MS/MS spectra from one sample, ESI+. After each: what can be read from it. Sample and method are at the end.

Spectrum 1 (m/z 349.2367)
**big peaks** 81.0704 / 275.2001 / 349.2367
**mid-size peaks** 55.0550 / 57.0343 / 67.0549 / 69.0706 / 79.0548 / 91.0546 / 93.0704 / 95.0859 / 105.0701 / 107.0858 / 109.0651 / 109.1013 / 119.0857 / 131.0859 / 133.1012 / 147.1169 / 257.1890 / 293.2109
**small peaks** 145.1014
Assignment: Composition C21H33O4+; not identified further. RT = 9.4 min.
Ranked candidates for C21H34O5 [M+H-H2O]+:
21% CCC=CCC1C(=O)C=CC1CCCCCCCC(=O)OCC(O)CO
79% other
Annotated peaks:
55.0550 = C4H7+
57.0343 = C3H5O+
67.0549 = C5H7+
69.0706 = C5H9+
79.0548 = C6H7+
81.0704 = C6H9+
91.0546 = C7H7+
93.0704 = C7H9+
95.0859 = C7H11+
105.0701 = C8H9+
107.0858 = C8H11+
109.0651 = C7H9O+
109.1013 = C8H13+
119.0857 = C9H11+
131.0859 = C10H11+
133.1012 = C10H13+
145.1014 = C11H13+
147.1169 = C11H15+
293.2109 = C18H29O3+ loss of C3H4O
349.2367 = precursor

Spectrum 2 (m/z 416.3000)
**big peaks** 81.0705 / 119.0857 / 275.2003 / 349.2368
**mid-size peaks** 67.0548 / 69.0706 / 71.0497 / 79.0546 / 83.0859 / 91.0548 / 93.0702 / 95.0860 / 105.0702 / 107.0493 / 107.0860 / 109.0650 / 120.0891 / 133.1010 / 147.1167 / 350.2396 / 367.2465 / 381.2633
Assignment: Ion C22H42NO6+, likely [M+NH4]+ of C22H38O6; structure open. RT = 9.4 min.
Annotated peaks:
67.0548 = C5H7+
69.0706 = C5H9+
71.0497 = C4H7O+
79.0546 = C6H7+
81.0705 = C6H9+
83.0859 = C6H11+
91.0548 = C7H7+
93.0702 = C7H9+
95.0860 = C7H11+
105.0702 = C8H9+
107.0493 = C7H7O+
107.0860 = C8H11+
109.0650 = C7H9O+
119.0857 = C9H11+
133.1010 = C10H13+
147.1167 = C11H15+
349.2368 = C21H33O4+ loss of CH9NO2
381.2633 = C22H37O5+ loss of H2O + NH3

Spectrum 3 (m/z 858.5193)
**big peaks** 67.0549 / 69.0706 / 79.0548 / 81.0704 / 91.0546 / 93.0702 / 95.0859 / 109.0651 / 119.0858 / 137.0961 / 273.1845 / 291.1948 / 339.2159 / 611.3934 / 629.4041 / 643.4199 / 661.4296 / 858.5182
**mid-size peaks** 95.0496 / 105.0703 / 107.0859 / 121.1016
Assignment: Tentative composition C44H76NO15+. This ion alone may not settle the call. RT = 9.4 min.
Annotated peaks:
67.0549 = C5H7+
69.0706 = C5H9+
79.0548 = C6H7+
81.0704 = C6H9+
91.0546 = C7H7+
93.0702 = C7H9+
95.0496 = C6H7O+
95.0859 = C7H11+
105.0703 = C8H9+
107.0859 = C8H11+
109.0651 = C7H9O+
119.0858 = C9H11+
121.1016 = C9H13+
137.0961 = C9H13O+
273.1845 = C18H25O2+
858.5182 = precursor

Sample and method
Study design: Arabidopsis Col-0 plants were locally inoculated with avirulent or virulent Pseudomonas syringae, or MgCl2 as control, to induce systemic acquired resistance. Metabolomics of local infected leaves and uninfected distal leaves was compared.
Run type: pooled QC
Data set: MetaboLights MTBLS1550 - GNPS Metabolomics analysis identifies metabolites associated with systemic acquired resistance in Arabidopsis
Repository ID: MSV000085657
